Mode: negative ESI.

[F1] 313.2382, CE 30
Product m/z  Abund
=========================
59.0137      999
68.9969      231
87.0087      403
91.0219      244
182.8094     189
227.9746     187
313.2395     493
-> No annotation. The spectrum may be mixed. RT 491 s.

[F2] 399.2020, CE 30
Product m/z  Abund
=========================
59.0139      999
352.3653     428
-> Best ion formula, uncertain: C20H31O8-. A better scan would help confirm this. Confidence 0.88. The spectrum may be mixed. RT 491 s.
Annotated peaks: 59.0139: C2H3O2-

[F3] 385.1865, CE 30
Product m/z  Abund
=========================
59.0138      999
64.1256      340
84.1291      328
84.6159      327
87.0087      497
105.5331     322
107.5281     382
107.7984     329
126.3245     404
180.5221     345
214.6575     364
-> Composition C19H29O8-; not identified further. Much of the strong signal is not assigned to this ion. The spectrum may be mixed. RT 491 s.

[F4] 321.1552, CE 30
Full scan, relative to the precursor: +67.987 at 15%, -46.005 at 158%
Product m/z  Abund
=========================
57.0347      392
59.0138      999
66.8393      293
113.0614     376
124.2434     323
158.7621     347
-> Composition C14H25O8-; not identified further. A better scan would help confirm this. Confidence 0.93. RT 491 s.
Annotated peaks: 57.0347: C3H5O-; 59.0138: C2H3O2-; 113.0614: C6H9O2-

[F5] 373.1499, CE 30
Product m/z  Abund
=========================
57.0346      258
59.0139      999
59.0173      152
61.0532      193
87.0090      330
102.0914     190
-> Best ion formula, uncertain: C17H25O9-. A better scan would help confirm this. Confidence 0.78. The spectrum may be mixed. RT 491 s.
Annotated peaks: 57.0346: C3H5O-; 59.0139: C2H3O2-; 87.0090: C3H3O3-

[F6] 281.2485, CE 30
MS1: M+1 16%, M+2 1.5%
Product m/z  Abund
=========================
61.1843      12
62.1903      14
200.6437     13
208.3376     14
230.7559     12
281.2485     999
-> Composition C18H33O2-; not identified further. A better scan would help confirm this. RT 492 s.

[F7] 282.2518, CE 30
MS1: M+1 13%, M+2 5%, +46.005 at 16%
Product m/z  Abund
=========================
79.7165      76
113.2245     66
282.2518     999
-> Best ion formula, uncertain: C18H33O2-. What was isolated is the M+1 isotope of that ion. RT 492 s.

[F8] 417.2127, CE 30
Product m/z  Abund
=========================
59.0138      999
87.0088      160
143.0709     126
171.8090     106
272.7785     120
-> Best ion formula, uncertain: C20H33O9-. Confidence 0.90. The spectrum may be mixed. RT 492 s.
Annotated peaks: 59.0138: C2H3O2-; 87.0088: C3H3O3-; 143.0709: C7H11O3-

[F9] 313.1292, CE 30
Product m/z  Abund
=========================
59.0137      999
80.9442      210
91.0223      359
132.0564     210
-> Best ion formula, uncertain: C15H21O7-. A better scan would help confirm this. Confidence 0.75. The spectrum may be mixed. RT 492 s.
Annotated peaks: 59.0137: C2H3O2-

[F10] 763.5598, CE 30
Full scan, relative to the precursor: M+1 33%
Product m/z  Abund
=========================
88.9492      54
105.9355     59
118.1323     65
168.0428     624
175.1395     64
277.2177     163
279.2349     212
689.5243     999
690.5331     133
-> Tentatively the lipid SM 33:1;O3 (C38H77N2O7P, [M+CH3COO]-). Confidence 0.64. RT 492 s.
Annotated peaks: 168.0428: C4H11NO4P-; 277.2177: C18H29O2-; 689.5243: C37H74N2O7P- loss of C3H6O2

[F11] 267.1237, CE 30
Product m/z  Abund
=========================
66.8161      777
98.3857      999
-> Best ion formula, uncertain: C14H19O5-. Another ion of the same compound would help confirm this. The spectrum may be mixed. RT 493 s.

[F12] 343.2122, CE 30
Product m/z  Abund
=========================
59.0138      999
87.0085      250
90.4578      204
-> Composition C18H31O6-; not identified further. Confidence 0.98. The spectrum may be mixed. RT 493 s.
Annotated peaks: 59.0138: C2H3O2-; 87.0085: C3H3O3-

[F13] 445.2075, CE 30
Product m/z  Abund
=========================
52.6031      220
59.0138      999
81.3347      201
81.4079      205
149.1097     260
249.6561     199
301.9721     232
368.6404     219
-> Best ion formula, uncertain: C21H33O10-. A better scan would help confirm this. Much of the strong signal is not assigned to this ion. The spectrum may be mixed. RT 493 s.

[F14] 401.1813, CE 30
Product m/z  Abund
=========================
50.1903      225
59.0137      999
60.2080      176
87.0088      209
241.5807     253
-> Composition C19H29O9-; not identified further. Confidence 0.96. The spectrum may be mixed. RT 493 s.
Annotated peaks: 59.0137: C2H3O2-; 87.0088: C3H3O3-

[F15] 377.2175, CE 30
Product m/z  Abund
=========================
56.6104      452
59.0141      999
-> Composition C18H33O8-; not identified further. A better scan would help confirm this. Confidence 0.94. The spectrum may be mixed. RT 493 s.
Annotated peaks: 59.0141: C2H3O2-

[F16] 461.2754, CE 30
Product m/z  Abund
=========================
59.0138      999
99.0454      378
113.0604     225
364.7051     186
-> Best ion formula, uncertain: C23H41O9-. Another ion of the same compound would help confirm this. Confidence 0.66. The spectrum may be mixed. RT 493 s.
Annotated peaks: 59.0138: C2H3O2-; 99.0454: C5H7O2-; 113.0604: C6H9O2-

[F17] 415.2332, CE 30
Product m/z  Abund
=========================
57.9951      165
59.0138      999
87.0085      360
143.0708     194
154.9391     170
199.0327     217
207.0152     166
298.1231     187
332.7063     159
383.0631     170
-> Best ion formula, uncertain: C21H35O8-. Confidence 0.74. The spectrum may be mixed. RT 494 s.
Annotated peaks: 59.0138: C2H3O2-; 87.0085: C3H3O3-; 143.0708: C7H11O3-; 207.0152: C6H7O8-

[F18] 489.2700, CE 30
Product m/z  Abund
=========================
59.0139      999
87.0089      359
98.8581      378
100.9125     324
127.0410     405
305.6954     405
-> Best ion formula, uncertain: C24H41O10-. Another ion of the same compound would help confirm this. Confidence 0.69. The spectrum may be mixed. RT 494 s.
Annotated peaks: 59.0139: C2H3O2-; 87.0089: C3H3O3-; 127.0410: C6H7O3-

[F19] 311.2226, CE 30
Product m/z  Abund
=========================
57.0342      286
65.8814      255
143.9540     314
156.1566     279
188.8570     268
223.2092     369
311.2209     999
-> Best ion formula, uncertain: C18H31O4-. A better scan would help confirm this. The spectrum may be mixed. RT 494 s.

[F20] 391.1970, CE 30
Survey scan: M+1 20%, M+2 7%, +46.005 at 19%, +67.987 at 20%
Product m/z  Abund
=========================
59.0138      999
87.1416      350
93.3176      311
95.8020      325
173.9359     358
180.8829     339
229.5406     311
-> Best ion formula, uncertain: C18H31O9-. Much of the strong signal is not assigned to this ion. RT 494 s.

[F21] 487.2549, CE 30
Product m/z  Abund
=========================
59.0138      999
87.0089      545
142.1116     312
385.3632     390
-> Best ion formula, uncertain: C24H39O10-. A better scan would help confirm this. Confidence 0.83. The spectrum may be mixed. RT 494 s.
Annotated peaks: 59.0138: C2H3O2-; 87.0089: C3H3O3-

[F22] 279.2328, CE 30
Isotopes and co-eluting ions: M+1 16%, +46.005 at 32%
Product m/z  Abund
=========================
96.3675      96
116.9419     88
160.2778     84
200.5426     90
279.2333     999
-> Composition C18H31O2-; not identified further. Possibly formed in the source. RT 495 s.

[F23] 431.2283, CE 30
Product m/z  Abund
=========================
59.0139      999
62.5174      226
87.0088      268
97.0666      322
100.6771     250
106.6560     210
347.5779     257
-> Best ion formula, uncertain: C21H35O9-. Confidence 0.87. The spectrum may be mixed. RT 495 s.
Annotated peaks: 59.0139: C2H3O2-; 87.0088: C3H3O3-; 97.0666: C6H9O-

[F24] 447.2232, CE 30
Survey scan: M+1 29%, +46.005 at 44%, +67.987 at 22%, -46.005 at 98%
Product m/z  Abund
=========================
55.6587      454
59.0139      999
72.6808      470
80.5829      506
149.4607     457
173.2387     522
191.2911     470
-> Best ion formula, uncertain: C21H35O10-. A better scan would help confirm this. Much of the strong signal is not assigned to this ion. RT 495 s.

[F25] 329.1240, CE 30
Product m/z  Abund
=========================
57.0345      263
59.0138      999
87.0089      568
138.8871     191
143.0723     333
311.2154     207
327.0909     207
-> Best ion formula, uncertain: C15H21O8-. A better scan would help confirm this. Confidence 0.87. The spectrum may be mixed. RT 495 s.
Annotated peaks: 57.0345: C3H5O-; 59.0138: C2H3O2-; 87.0089: C3H3O3-; 143.0723: C7H11O3-

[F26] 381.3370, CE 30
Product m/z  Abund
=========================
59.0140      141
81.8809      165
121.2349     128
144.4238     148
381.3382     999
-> Best ion formula, uncertain: C24H45O3-. Possibly formed in the source. The spectrum may be mixed. RT 495 s.

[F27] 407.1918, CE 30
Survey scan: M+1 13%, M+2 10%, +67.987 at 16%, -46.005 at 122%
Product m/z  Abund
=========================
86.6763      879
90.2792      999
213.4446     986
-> Best ion formula, uncertain: C18H31O10-. A better scan would help confirm this. Much of the strong signal is not assigned to this ion. RT 496 s.

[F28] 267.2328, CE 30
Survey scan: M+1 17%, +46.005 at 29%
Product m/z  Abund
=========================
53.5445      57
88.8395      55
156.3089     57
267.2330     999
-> Best ion formula, uncertain: C17H31O2-. Another ion of the same compound would help confirm this. RT 496 s.

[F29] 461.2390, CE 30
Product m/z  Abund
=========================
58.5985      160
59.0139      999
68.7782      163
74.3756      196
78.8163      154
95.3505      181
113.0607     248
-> Composition C22H37O10-; not identified further. Confidence 0.93. The spectrum may be mixed. RT 497 s.
Annotated peaks: 59.0139: C2H3O2-; 113.0607: C6H9O2-

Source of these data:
Organism or sample type: Caenorhabditis elegans
MS platform: Thermo Orbitrap ID-X Tribrid
Sample metadata: material: whole worms (day 1 adults); method: negative mode lipidomics, C18; time: day 1 adult; medium: NGM plates with OP50, 51 mM NaCl; genotype: osm-8(dr170) ptr-23(dr180) double mutant; sample source: C.Elegans tissue
Title: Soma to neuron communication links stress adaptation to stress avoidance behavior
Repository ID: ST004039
